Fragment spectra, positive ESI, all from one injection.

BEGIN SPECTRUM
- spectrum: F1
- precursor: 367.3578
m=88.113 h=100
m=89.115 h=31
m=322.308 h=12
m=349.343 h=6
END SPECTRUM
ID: Tentative composition C24H47O2+. RT = 3.5 min

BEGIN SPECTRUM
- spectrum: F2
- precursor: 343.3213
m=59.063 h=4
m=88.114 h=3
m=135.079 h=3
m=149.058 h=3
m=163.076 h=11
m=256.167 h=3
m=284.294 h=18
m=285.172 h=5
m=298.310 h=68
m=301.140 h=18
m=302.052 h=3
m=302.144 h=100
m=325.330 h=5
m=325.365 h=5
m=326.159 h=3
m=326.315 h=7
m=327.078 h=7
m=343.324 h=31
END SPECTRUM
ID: Tentative composition C21H43O3+. This ion alone may not settle the call. Much of the strong signal is not assigned to this ion. RT = 3.6 min

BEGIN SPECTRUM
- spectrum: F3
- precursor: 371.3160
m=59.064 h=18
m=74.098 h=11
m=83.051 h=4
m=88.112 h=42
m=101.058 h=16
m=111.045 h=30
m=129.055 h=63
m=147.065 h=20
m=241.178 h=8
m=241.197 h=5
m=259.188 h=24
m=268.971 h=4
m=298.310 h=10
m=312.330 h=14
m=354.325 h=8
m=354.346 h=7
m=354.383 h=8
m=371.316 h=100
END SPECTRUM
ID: The ion is C22H43O4+. This scan alone may not settle the call. RT = 3.6 min

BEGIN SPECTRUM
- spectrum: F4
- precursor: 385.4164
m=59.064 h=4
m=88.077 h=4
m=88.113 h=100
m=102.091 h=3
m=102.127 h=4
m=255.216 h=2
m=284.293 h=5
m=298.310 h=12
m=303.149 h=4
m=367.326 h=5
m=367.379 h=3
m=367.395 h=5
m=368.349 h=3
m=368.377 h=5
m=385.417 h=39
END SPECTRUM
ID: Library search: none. Tentative formulas, best first: C24H53N2O+, score 0.59. Top candidate: [M+H]+ of C24H52N2O. Assuming C24H53N2O+: assigned ions: 298.310 C19H40NO+, 284.293 C18H38NO+, 88.113 C5H14N+. RT = 3.6 min

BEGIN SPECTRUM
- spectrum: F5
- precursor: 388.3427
m=71.087 h=3
m=101.059 h=12 [C5H9O2+]
m=111.045 h=16 [C6H7O2+]
m=129.055 h=48 [C6H9O3+]
m=133.088 h=2
m=147.063 h=15
m=241.180 h=17
m=259.189 h=18 [C14H27O4+ (*OC(=O)CCCCC(=O)OCC(CC)CCCC)]
m=320.276 h=2
m=371.220 h=4
m=371.239 h=3
m=371.315 h=100 [C22H43O4+ loss of NH3]
m=388.343 h=23 [C22H46NO4+ precursor]
END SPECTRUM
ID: Likely Di(2-ethylhexyl) adipate, CCCCC(CC)COC(=O)CCCCC(=O)OCC(CC)CCCC (C22H42O4, [M+NH4]+). Class: Fatty Acyls. RT = 3.6 min.
Ranked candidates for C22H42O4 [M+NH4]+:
  Di(2-ethylhexyl) adipate, CCCCC(CC)COC(=O)CCCCC(=O)OCC(CC)CCCC 0.85
  Dioctyl adipate, CCCCCCCCOC(=O)CCCCC(=O)OCCCCCCCC 0.07
  none of these 0.08

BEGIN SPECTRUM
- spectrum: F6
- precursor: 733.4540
m=135.081 h=4 [C9H11O+]
m=151.068 h=2
m=184.066 h=3
m=191.142 h=29
m=207.136 h=14 [C11H17N3O+•]
m=410.162 h=2
m=452.227 h=3
m=508.280 h=8 [C29H38N3O5+]
m=510.321 h=3 [C31H44NO5+]
m=548.224 h=2
m=642.348 h=10
m=660.341 h=4
m=660.368 h=7
m=673.274 h=5
m=698.415 h=77 [C42H56N3O6+ loss of H2O + NH3]
m=698.455 h=4
m=716.422 h=74 [C42H58N3O7+ loss of NH3]
m=733.458 h=100 [C42H61N4O7+ precursor]
END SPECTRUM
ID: Tentative composition C42H61N4O7+. Class: Benzene and substituted derivatives. RT = 3.6 min

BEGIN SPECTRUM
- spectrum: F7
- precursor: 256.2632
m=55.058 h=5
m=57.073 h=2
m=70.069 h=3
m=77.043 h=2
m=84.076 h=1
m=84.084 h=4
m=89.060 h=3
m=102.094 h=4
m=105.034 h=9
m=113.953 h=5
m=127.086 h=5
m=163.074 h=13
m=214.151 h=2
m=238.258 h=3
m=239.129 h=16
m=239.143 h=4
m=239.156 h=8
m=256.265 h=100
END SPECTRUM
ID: Tentative composition C16H34NO+. The call may need more than this one scan. RT = 3.6 min

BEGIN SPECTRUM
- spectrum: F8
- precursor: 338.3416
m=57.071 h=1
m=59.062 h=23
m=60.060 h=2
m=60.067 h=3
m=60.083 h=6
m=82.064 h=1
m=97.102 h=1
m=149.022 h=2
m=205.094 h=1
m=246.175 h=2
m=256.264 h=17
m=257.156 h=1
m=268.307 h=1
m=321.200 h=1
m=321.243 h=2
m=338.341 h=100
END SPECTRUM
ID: The ion is C22H44NO+. This scan alone may not settle the call. RT = 3.7 min

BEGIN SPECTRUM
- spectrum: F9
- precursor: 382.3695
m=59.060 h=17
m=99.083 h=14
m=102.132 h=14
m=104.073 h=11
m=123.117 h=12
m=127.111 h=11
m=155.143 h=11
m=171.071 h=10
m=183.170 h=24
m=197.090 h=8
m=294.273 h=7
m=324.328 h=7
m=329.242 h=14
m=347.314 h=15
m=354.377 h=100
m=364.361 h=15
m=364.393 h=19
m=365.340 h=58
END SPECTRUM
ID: Tentative composition C24H48NO2+. RT = 3.7 min

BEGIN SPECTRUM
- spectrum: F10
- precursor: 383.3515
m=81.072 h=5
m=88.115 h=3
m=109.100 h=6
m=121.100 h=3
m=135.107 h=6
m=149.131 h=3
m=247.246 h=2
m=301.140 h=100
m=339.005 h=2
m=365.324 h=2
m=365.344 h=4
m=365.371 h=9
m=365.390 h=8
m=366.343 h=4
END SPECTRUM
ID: Tentative composition C24H47O3+. The call may need more than this one scan. RT = 3.7 min

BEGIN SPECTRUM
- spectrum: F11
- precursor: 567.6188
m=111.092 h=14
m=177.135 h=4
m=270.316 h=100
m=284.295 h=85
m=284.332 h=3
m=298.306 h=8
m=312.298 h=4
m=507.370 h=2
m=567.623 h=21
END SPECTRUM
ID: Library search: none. Tentative formulas, best first: C37H79N2O+, score 0.49. Small ions: 111.092 C6H11N2+. RT = 3.7 min

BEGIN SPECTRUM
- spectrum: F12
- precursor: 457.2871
m=289.098 h=13 [C16H18O3P+]
m=345.161 h=30 [C20H26O3P+]
m=401.225 h=100 [C24H34O3P+ loss of C4H8]
m=457.286 h=83 [C28H42O3P+ precursor]
END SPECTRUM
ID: Ion C28H42O3P+, likely [M+H]+ of C28H41O3P; structure open. RT = 3.7 min.
Ranked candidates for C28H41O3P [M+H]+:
  CC(C)(C)c1cc(C(C)(C)C)c2op(O)oc3c(C(C)(C)C)cc(C(C)(C)C)cc3c2c1 0.27
  none of these 0.73

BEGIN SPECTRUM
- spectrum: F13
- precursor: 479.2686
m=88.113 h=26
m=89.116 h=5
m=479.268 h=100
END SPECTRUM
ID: Tentative composition C28H41NaO3P+. This ion alone may not settle the call. RT = 3.7 min

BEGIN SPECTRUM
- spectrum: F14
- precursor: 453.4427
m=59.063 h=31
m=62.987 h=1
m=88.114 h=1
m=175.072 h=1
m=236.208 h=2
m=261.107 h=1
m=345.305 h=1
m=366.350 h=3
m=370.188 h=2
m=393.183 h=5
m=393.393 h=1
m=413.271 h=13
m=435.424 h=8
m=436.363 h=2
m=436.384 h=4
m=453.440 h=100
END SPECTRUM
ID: Tentative composition C28H57N2O2+. This ion alone may not settle the call. RT = 3.8 min

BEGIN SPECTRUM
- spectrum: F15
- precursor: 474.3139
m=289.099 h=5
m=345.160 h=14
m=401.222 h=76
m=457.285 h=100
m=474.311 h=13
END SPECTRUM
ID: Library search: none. Tentative formulas, best first: C28H45NO3P+, score 0.09. Neutral losses: NH3 to 457.285. RT = 3.8 min

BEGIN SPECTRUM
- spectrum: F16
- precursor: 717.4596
m=135.080 h=5 [C9H11O+]
m=149.095 h=3 [C10H13O+]
m=163.147 h=2
m=191.142 h=55 [C13H19O+]
m=269.153 h=1
m=410.171 h=3 [C22H24N3O5+]
m=508.279 h=1
m=532.245 h=4 [C30H34N3O6+]
m=588.305 h=4 [C34H42N3O6+]
m=644.368 h=17 [C38H50N3O6+ loss of C4H11N]
m=700.431 h=45 [C42H58N3O6+ loss of NH3]
m=717.459 h=100 [C42H61N4O6+ precursor]
END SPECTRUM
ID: Tentatively Antioxidant TH-1790, Cc1cc(C(C)(C)C)c(O)c(C)c1Cn1c(=O)n(Cc2c(C)cc(C(C)(C)C)c(O)c2C)c(=O)n(Cc2c(C)cc(C(C)(C)C)c(O)c2C)c1=O (C42H57N3O6, [M+NH4]+). Class: Benzene and substituted derivatives. RT = 3.8 min.
Ranked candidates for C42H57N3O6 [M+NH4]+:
  Antioxidant TH-1790, Cc1cc(C(C)(C)C)c(O)c(C)c1Cn1c(=O)n(Cc2c(C)cc(C(C)(C)C)c(O)c2C)c(=O)n(Cc2c(C)cc(C(C)(C)C)c(O)c2C)c1=O 0.65
  none of these 0.35

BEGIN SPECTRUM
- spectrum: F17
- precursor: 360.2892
m=77.043 h=4
m=88.114 h=6
m=105.033 h=18 [C7H5O+]
m=105.070 h=3
m=128.954 h=5
m=131.084 h=3
m=145.095 h=3
m=163.076 h=100 [C10H11O2+]
m=214.951 h=8
m=301.141 h=27
m=330.214 h=3
m=342.133 h=3
m=342.310 h=4
m=343.090 h=12
m=343.155 h=34
m=343.258 h=6
m=343.275 h=5
m=343.302 h=6
END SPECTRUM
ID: Tentative composition C23H38NO2+. This scan alone may not settle the call. RT = 3.8 min

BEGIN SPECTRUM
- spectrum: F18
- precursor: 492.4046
m=102.128 h=100 [C6H16N+]
m=149.022 h=3
m=363.171 h=5
m=391.283 h=5 [C24H39O4+]
m=419.238 h=4
m=475.293 h=5
m=475.320 h=4
m=492.406 h=80 [C30H54NO4+ precursor]
END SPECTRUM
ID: Tentative composition C30H54NO4+. This scan alone may not settle the call. RT = 3.8 min

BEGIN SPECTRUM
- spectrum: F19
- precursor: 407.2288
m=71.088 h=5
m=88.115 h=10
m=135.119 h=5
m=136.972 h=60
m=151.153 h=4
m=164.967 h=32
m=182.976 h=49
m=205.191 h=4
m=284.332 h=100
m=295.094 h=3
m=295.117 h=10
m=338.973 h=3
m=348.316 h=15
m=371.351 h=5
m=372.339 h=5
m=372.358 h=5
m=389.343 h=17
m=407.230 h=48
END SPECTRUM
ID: The ion is C20H39O4S2+. This scan alone may not settle the call. RT = 4.0 min

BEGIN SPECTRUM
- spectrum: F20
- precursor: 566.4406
m=147.117 h=4
m=284.331 h=22 [C19H42N+]
m=285.329 h=3
m=285.342 h=2
m=286.337 h=4
m=287.343 h=4
m=369.351 h=100 [C27H45+]
m=394.403 h=14 [C26H52NO+]
m=566.443 h=32 [C33H60NO6+ precursor]
END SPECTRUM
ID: Tentative composition C33H60NO6+. RT = 4.0 min

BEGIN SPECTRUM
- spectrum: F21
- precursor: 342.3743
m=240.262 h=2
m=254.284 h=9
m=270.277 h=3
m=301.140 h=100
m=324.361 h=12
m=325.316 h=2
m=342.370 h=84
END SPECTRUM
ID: Tentative composition C22H48NO+. RT = 4.2 min

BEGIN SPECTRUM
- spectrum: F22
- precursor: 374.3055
m=91.054 h=6 [C7H7+]
m=119.086 h=9 [C9H11+]
m=121.099 h=6
m=131.086 h=11 [C10H11+]
m=133.102 h=9 [C10H13+]
m=145.101 h=10 [C11H13+]
m=147.115 h=7
m=157.099 h=7
m=159.116 h=7 [C12H15+]
m=171.115 h=7
m=173.130 h=8
m=175.149 h=9
m=187.145 h=7
m=201.162 h=6
m=215.180 h=7 [C16H23+]
m=311.238 h=9 [C22H31O+ loss of C2H9NO]
m=357.280 h=23 [C24H37O2+ loss of NH3]
m=374.306 h=100 [C24H40NO2+ precursor]
END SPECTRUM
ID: Tentative composition C24H40NO2+. RT = 4.3 min

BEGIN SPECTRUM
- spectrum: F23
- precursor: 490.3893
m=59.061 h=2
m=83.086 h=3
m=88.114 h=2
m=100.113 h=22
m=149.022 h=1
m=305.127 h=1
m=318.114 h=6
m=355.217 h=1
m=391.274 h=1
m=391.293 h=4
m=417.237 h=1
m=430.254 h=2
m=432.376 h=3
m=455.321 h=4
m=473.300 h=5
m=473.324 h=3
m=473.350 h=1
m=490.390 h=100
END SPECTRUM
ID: Tentative composition C30H52NO4+. This scan alone may not settle the call. RT = 4.3 min

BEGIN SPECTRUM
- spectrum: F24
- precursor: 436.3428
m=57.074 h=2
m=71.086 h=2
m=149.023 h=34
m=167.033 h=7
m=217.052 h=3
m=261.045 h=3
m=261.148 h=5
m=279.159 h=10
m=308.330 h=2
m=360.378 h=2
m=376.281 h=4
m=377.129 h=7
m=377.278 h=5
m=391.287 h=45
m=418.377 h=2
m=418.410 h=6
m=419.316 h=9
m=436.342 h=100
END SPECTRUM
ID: Tentative composition C26H46NO4+. This scan alone may not settle the call. RT = 4.4 min

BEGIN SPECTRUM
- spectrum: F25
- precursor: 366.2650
m=88.113 h=100 [C5H14N+]
m=110.059 h=3
m=279.090 h=4
m=296.329 h=3
m=348.327 h=9
m=366.262 h=30 [C21H36NO4+ precursor]
END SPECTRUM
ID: Tentative composition C21H36NO4+. RT = 4.4 min

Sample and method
Sample origin: Mus musculus
Study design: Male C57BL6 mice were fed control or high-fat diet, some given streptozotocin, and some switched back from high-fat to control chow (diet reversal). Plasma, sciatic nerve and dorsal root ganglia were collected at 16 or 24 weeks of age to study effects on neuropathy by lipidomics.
Material: dorsal root ganglia
Time: 24 weeks of age
Strain: C57BL/6
Treatment: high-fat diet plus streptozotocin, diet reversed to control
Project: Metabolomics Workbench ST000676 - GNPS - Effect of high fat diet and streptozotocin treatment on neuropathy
